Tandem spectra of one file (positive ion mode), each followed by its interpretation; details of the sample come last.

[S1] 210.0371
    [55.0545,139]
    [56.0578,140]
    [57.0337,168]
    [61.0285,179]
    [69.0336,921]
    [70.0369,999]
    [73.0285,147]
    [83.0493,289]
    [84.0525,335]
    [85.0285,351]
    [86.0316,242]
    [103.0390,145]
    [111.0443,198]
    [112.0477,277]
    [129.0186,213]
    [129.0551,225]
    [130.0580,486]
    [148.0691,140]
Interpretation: The ion is C7H9NNaO5+. Likely class: Carboxylic acids and derivatives. Another ion of the same compound would help confirm this. Estimated probability 0.98. tR 55 s. CE 60.
Peak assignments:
  55.0545: C4H7+ loss of C3H2NNaO5
  57.0337: C3H5O+ loss of C4H4NNaO4
  61.0285: C2H5O2+ loss of C5H4NNaO3
  69.0336: C4H5O+ loss of C3H4NNaO4
  73.0285: C3H5O2+ loss of C4H4NNaO3
  83.0493: C5H7O+ loss of C2H2NNaO4
  85.0285: C4H5O2+ loss of C3H4NNaO3
  103.0390: C4H7O3+ loss of C3H2NNaO2
  111.0443: C6H7O2+ loss of CH2NNaO3
  129.0186: C5H5O4+ loss of C2H4NNaO
  129.0551: C6H9O3+ loss of CNNaO2

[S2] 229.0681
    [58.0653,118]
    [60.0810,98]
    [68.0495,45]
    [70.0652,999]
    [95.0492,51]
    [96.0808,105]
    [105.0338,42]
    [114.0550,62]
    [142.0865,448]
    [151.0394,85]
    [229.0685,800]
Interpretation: Small ions: 70.0652 C4H8N+, 58.0653 C3H8N+. Commonly read as 70.0652 (proline immonium), though other structures fit. tR 53 s. CE 60.

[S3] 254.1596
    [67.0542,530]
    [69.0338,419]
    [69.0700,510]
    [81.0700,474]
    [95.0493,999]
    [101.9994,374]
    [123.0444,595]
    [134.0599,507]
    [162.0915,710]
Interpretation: Best ion formula, uncertain: C10H24NO6+. A better scan would help confirm this. Estimated probability 0.73. tR 53 s. CE 60.
Peak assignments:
  67.0542: C5H7+ loss of C5H17NO6
  69.0338: C4H5O+ loss of C6H19NO5
  69.0700: C5H9+ loss of C5H15NO6
  81.0700: C6H9+ loss of C4H15NO6
  95.0493: C6H7O+ loss of C4H17NO5
  123.0444: C7H7O2+ loss of C3H17NO4
  134.0599: C8H8NO+ loss of C2H16O5

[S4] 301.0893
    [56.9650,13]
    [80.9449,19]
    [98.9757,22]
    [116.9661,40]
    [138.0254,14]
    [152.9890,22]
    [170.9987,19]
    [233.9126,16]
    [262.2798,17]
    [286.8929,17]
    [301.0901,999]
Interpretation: Best ion formula, uncertain: C11H18NaO8+. Another ion of the same compound would help confirm this. tR 53 s. CE 60.

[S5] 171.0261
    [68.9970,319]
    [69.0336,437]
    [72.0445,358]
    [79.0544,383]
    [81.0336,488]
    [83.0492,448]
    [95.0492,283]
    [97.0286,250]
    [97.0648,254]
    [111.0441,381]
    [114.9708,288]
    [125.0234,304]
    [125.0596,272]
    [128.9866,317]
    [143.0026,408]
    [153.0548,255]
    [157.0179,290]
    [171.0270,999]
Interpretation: Likely formula C5H8O5 ([M+Na]+, ion C5H8NaO5+). The spectrum may be mixed. tR 48 s. CE 60.

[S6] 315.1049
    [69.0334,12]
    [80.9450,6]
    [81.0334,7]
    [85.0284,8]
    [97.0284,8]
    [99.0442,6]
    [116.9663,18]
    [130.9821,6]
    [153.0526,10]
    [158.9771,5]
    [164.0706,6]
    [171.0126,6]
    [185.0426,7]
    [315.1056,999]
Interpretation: Likely formula C12H20O8 ([M+Na]+, ion C12H20NaO8+). Estimated probability 0.89. tR 53 s. CE 60.
Peak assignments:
  69.0334: C4H5O+
  81.0334: C5H5O+
  85.0284: C4H5O2+
  97.0284: C5H5O2+
  99.0442: C5H7O2+
  153.0526: C6H10NaO3+ loss of C6H10O5
  185.0426: C6H10NaO5+ loss of C6H10O3
  315.1056: C12H20NaO8+ (precursor)

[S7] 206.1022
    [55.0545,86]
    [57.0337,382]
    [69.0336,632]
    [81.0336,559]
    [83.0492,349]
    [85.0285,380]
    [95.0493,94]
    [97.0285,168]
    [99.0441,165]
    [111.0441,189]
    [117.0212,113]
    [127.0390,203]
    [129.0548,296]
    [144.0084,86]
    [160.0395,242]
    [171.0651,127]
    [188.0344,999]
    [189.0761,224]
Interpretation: Likely formula C8H12O5 ([M+NH4]+, ion C8H16NO5+). Estimated probability 0.92. tR 54 s. CE 60.
Possible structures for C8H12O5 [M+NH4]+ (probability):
  Isosorbide-2-acetate, CC(=O)OC1COC2C(O)COC12 14%
  OC1COC2C1OCC21OCCO1 4%
  something else 82%
Peak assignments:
  55.0545: C4H7+ loss of C4H9NO5
  57.0337: C3H5O+ loss of C5H11NO4
  69.0336: C4H5O+ loss of C4H11NO4
  81.0336: C5H5O+ loss of C3H11NO4
  83.0492: C5H7O+ loss of C3H9NO4
  85.0285: C4H5O2+ loss of C4H11NO3
  95.0493: C6H7O+ loss of C2H9NO4
  97.0285: C5H5O2+ loss of C3H11NO3
  99.0441: C5H7O2+ loss of C3H9NO3
  111.0441: C6H7O2+ loss of C2H9NO3
  127.0390: C6H7O3+ loss of C2H9NO2
  129.0548: C6H9O3+ loss of C2H7NO2
  171.0651: C8H11O4+ loss of H2O + NH3
  189.0761: C8H13O5+ loss of NH3

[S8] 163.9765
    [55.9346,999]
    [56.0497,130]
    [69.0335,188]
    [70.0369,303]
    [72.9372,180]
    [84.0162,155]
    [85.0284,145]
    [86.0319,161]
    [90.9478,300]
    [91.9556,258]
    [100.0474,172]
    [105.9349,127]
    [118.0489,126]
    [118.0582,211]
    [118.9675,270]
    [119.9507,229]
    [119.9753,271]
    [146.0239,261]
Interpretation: Likely iron adduct ion: FeC3H8O4+. Estimated probability 0.96. The spectrum may be mixed. tR 49 s. CE 60.

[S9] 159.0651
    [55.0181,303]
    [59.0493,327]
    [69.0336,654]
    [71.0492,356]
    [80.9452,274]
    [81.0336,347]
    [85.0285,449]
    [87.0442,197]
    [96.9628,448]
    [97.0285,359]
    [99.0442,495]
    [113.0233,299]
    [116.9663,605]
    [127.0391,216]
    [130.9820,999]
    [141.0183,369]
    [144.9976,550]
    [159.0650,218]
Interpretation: Best ion formula, uncertain: C7H11O4+. May be an in-source fragment. Estimated probability 0.58. tR 50 s. CE 60.
Peak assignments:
  55.0181: C3H3O+ loss of C4H8O3
  59.0493: C3H7O+ loss of C4H4O3
  69.0336: C4H5O+ loss of C3H6O3
  71.0492: C4H7O+ loss of C3H4O3
  81.0336: C5H5O+ loss of C2H6O3
  85.0285: C4H5O2+ loss of C3H6O2
  87.0442: C4H7O2+ loss of C3H4O2
  97.0285: C5H5O2+ loss of C2H6O2
  99.0442: C5H7O2+ loss of C2H4O2
  113.0233: C5H5O3+ loss of C2H6O
  127.0391: C6H7O3+ loss of CH4O
  159.0650: C7H11O4+ (precursor)

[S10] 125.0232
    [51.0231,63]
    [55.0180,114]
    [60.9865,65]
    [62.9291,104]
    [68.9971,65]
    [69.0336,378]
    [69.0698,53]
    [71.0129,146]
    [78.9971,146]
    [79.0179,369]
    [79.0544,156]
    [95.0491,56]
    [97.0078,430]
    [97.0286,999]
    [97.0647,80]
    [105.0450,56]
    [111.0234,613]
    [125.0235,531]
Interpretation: Best ion formula, uncertain: C6H5O3+. Estimated probability 0.74. tR 50 s. CE 60.
Possible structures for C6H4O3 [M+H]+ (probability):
  4-oxopyran-3-carbaldehyde, O=Cc1coccc1=O 13%
  O=C1C=CC(O)=CC1=O (in silico) 6%
  something else 81%
Peak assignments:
  51.0231: C4H3+ loss of C2H2O3
  55.0180: C3H3O+ loss of C3H2O2
  68.9971: C3HO2+ loss of C3H4O
  69.0336: C4H5O+ loss of C2O2
  71.0129: C3H3O2+ loss of C3H2O
  79.0179: C5H3O+ loss of CH2O2
  97.0286: C5H5O2+ loss of CO
  125.0235: C6H5O3+ (precursor)

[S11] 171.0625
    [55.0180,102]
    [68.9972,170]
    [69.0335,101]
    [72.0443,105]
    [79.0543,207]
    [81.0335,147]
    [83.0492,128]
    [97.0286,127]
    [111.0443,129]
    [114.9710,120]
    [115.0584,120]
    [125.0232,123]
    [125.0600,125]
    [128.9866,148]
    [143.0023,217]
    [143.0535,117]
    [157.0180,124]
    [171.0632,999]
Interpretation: The ion is C6H12NaO4+. Another ion of the same compound would help confirm this. tR 47 s. CE 60.

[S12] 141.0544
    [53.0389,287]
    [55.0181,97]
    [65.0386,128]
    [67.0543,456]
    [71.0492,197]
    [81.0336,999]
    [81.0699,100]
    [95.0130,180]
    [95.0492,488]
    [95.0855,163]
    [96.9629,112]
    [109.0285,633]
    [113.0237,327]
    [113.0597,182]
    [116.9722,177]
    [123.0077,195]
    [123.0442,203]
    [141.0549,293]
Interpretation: Likely formula C7H8O3 ([M+H]+, ion C7H9O3+). Estimated probability 0.77. The spectrum may be mixed. tR 52 s. CE 60.
Peak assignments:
  53.0389: C4H5+ loss of C3H4O3
  55.0181: C3H3O+ loss of C4H6O2
  65.0386: C5H5+ loss of C2H4O3
  67.0543: C5H7+ loss of C2H2O3
  71.0492: C4H7O+ loss of C3H2O2
  81.0336: C5H5O+ loss of C2H4O2
  95.0130: C5H3O2+ loss of C2H6O
  95.0492: C6H7O+ loss of CH2O2
  109.0285: C6H5O2+ loss of CH4O
  113.0237: C5H5O3+ loss of C2H4
  113.0597: C6H9O2+ loss of CO
  123.0442: C7H7O2+ loss of H2O
  141.0549: C7H9O3+ (precursor)

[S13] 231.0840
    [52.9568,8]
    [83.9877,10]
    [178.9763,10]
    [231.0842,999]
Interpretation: The ion is C8H16NaO6+. Another ion of the same compound would help confirm this. tR 51 s. CE 60.

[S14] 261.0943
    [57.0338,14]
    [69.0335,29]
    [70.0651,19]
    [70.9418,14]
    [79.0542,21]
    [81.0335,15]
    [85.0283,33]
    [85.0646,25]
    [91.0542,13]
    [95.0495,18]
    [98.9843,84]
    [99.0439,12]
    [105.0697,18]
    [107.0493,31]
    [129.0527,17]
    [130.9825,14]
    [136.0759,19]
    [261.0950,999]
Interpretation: Mass differences fit C5H8O4 to 129.0527. Small ions: 136.0759 C8H10NO+, 107.0493 C7H7O+, 105.0697 C8H9+, 99.0439 C5H7O2+, 95.0495 C6H7O+, 91.0542 C7H7+, 85.0646 C5H9O+, 85.0283 C4H5O2+, 81.0335 C5H5O+, 79.0542 C6H7+, 70.0651 C4H8N+, 69.0335 C4H5O+, 57.0338 C3H5O+. Commonly read as 136.0759 (tyrosine immonium), 91.0542 (benzyl or tropylium), 70.0651 (proline immonium), though other structures fit. tR 52 s. CE 60.

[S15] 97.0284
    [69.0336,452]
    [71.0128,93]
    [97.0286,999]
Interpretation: Likely formula C5H4O2 ([M+H]+, ion C5H5O2+). Estimated probability 0.87. tR 48 s. CE 60.
Possible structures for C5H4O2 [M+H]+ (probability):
  4-Pyrone, O=c1ccocc1 12%
  2,5-dioxabicyclo[4.1.0]hepta-1(6),3-diene, C1=COC2=C(C2)O1 5%
  something else 83%
Peak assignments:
  69.0336: C4H5O+ loss of CO
  71.0128: C3H3O2+ loss of C2H2
  97.0286: C5H5O2+ (precursor)

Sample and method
Sample origin: Cormus domestica
MS platform: Thermo Q Exactive Orbitrap
Study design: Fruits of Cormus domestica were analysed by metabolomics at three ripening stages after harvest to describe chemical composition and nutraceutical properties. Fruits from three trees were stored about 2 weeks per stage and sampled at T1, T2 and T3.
Extract: ethanol:water 4:1
Material: fruit
Method: positive mode, data-dependent top5 MS2
Time: T2 (ripening stage 2)
Run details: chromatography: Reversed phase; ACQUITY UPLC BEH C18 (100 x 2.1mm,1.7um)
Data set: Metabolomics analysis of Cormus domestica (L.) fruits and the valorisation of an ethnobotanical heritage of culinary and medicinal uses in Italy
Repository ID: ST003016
